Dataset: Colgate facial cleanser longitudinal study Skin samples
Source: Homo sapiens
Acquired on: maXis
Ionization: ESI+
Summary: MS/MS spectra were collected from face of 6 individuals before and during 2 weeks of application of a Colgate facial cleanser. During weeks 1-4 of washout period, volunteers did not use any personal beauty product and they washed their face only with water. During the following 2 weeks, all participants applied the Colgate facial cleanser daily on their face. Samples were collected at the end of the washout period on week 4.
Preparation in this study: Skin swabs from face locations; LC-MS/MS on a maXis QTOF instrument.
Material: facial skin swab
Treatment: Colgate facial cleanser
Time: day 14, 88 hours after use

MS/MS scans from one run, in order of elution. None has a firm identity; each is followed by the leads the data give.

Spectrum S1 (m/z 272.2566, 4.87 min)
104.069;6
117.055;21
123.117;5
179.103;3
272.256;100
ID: Ion formula probably C16H34NO2+.

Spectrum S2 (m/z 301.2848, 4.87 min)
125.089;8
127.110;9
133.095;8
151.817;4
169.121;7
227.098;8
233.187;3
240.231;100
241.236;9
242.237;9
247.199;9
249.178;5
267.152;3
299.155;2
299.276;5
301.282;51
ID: Likely formula C17H36N2O2 ([M+H]+, ion C17H37N2O2+). A better scan would help confirm this. Confidence 0.90.
Peaks:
- 240.231 C15H30NO+ loss of C2H7NO
- 301.282 C17H37N2O2+ precursor
Ranked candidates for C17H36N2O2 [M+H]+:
- lauramidopropyl dimethylamine oxide, CCCCCCCCCCCC(=O)NCCC[N+](C)(C)[O-], p=45%
- something else, p=55%

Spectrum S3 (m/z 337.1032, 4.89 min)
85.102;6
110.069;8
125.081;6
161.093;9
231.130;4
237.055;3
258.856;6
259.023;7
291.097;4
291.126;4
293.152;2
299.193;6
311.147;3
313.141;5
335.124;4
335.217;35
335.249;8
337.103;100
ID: Ion formula probably C18H18NaO5+. This ion alone may not settle the call.

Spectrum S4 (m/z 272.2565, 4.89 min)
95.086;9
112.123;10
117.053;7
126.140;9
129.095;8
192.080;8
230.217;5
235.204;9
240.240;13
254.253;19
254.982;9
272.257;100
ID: Ion formula C16H34NO2+; adduct and structure open. A better scan would help confirm this.

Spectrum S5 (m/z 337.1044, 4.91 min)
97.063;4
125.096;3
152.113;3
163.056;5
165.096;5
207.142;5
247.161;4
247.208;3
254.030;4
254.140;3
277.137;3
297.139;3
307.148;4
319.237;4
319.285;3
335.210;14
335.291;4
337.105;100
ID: Ion formula C18H18NaO5+; adduct and structure open. This ion alone may not settle the call.

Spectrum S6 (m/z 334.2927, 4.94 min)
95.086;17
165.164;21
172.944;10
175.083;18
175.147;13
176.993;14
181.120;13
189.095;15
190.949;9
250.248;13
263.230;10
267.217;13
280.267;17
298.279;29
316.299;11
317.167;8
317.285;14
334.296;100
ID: Ion formula probably C18H40NO4+. A better scan would help confirm this.

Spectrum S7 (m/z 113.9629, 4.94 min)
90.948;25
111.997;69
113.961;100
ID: Likely inorganic or metal-containing ion. A better scan would help confirm this. Confidence 0.76.

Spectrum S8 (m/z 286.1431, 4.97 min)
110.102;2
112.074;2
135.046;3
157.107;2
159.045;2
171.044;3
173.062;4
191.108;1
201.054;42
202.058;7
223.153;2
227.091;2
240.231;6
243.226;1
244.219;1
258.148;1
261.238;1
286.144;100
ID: Ion formula C17H20NO3+; adduct and structure open. Class: Benzodioxoles. A better scan would help confirm this. Confidence 0.97.
Peaks:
- 171.044 C11H7O2+
- 201.054 C12H9O3+ loss of C5H11N
- 286.144 C17H20NO3+ precursor

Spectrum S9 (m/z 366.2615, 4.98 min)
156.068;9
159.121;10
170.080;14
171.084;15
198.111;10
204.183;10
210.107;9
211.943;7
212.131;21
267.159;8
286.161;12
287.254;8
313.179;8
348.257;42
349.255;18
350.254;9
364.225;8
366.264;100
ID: Ion formula probably C21H36NO4+. A better scan would help confirm this.

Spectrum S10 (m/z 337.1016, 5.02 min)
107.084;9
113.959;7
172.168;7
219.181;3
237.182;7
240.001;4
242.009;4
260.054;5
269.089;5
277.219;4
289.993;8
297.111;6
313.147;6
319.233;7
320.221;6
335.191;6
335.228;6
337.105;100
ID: Ion formula probably C18H18NaO5+. This ion alone may not settle the call.

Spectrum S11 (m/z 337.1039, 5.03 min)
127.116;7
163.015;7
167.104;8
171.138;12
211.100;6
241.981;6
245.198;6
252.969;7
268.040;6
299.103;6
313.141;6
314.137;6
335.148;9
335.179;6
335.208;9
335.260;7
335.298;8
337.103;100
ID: Ion formula probably C18H18NaO5+. This ion alone may not settle the call.

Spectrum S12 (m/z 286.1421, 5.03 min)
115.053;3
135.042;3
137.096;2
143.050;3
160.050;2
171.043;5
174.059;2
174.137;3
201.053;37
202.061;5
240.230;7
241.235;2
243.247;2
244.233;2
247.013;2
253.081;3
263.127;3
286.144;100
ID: Ion formula C17H20NO3+; adduct and structure open. A better scan would help confirm this. Confidence 0.97.
Peaks:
- 115.053 C9H7+
- 137.096 C9H13O+
- 143.050 C10H7O+
- 171.043 C11H7O2+
- 201.053 C12H9O3+ loss of C5H11N
- 286.144 C17H20NO3+ precursor

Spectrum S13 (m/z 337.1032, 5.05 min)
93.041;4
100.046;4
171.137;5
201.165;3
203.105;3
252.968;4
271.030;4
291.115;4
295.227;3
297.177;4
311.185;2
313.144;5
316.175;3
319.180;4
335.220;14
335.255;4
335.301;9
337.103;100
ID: Ion formula probably C18H18NaO5+. This ion alone may not settle the call.

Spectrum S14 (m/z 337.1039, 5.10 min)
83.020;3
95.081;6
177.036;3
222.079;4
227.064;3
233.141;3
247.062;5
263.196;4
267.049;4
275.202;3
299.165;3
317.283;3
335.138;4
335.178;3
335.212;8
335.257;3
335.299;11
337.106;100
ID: Ion formula probably C18H18NaO5+. This ion alone may not settle the call.

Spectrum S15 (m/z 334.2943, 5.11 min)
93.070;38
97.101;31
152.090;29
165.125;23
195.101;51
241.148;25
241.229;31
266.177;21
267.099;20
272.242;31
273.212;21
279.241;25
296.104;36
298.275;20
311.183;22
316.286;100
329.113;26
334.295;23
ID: Ion formula probably C18H40NO4+.

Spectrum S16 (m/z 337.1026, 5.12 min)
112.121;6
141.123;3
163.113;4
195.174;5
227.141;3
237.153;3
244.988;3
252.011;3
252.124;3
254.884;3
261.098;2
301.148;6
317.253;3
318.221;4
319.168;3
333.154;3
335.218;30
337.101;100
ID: Ion formula probably C18H18NaO5+. This ion alone may not settle the call.

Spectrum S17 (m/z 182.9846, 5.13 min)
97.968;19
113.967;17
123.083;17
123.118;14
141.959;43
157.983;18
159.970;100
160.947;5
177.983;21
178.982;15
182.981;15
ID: Likely inorganic or metal-containing ion. Confidence 0.80.

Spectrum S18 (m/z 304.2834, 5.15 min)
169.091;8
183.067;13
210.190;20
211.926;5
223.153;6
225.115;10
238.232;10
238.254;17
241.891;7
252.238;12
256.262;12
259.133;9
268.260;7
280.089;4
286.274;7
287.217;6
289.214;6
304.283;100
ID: Ion formula C17H38NO3+; adduct and structure open. A better scan would help confirm this.

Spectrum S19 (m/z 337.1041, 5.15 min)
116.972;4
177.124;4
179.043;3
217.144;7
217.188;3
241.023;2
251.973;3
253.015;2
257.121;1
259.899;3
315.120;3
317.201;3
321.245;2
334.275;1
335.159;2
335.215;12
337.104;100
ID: Ion formula probably C18H18NaO5+. This ion alone may not settle the call.

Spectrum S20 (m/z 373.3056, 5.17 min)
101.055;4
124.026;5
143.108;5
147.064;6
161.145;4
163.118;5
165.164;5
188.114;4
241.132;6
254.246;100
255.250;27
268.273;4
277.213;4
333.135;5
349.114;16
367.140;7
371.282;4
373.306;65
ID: Likely formula C20H40N2O4 ([M+H]+, ion C20H41N2O4+). Class: Carboxylic acids and derivatives. Confidence 0.75.
Peaks:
- 147.064 C6H11O4+
- 165.164 C12H21+
- 254.246 C16H32NO+
- 277.213 C13H29N2O4+ loss of C7H12
- 373.306 C20H41N2O4+ precursor
Ranked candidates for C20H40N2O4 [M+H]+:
- CCCCCCCCCCCCCC(=O)NCCN(CCO)CC(=O)O, p=38%
- something else, p=62%

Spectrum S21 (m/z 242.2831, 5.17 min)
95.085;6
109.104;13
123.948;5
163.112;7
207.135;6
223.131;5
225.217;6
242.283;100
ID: Ion formula probably C16H36N+.

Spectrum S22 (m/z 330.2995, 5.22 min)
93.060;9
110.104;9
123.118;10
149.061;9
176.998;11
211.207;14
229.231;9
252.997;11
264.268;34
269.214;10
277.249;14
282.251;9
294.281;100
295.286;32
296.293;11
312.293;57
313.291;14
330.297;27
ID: Ion formula C19H40NO3+; adduct and structure open. A better scan would help confirm this. Confidence 0.94.
Peaks:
- 123.118 C9H15+
- 211.207 C14H27O+
- 264.268 C18H34N+ loss of CH6O3
- 294.281 C19H36NO+ loss of 2 H2O
- 330.297 C19H40NO3+ precursor

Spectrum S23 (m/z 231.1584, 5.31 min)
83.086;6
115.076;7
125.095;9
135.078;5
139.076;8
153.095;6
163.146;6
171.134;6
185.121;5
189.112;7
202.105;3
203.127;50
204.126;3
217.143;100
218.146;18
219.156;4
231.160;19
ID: Tentatively 9-O-ethyl 1-O-methyl nonanedioate, CCOC(=O)CCCCCCCC(=O)OC (C12H22O4, [M+H]+). Confidence 0.61.
Peaks:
- 83.086 C6H11+
- 115.076 C6H11O2+
- 125.095 C8H13O+
- 189.112 C9H17O4+ loss of C3H6
- 203.127 C10H19O4+ loss of C2H4
- 217.143 C11H21O4+ loss of CH2
- 231.160 C12H23O4+ precursor
Ranked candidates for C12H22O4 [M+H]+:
- 9-O-ethyl 1-O-methyl nonanedioate, CCOC(=O)CCCCCCCC(=O)OC, p=61%
- something else, p=39%

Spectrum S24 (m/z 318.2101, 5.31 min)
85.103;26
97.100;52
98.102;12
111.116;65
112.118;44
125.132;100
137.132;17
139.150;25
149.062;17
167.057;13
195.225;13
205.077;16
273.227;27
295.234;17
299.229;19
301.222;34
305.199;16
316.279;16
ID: Ion formula probably C16H32NO3S+. A better scan would help confirm this. Confidence 0.71.
Peaks:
- 97.100 C7H13+
- 111.116 C8H15+
- 125.132 C9H17+
- 137.132 C10H17+
- 149.062 C6H13O2S+

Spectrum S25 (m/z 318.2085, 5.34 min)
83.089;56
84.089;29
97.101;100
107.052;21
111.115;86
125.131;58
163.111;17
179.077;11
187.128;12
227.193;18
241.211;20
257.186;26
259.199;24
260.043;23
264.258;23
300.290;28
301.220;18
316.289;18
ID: Ion formula probably C16H32NO3S+.
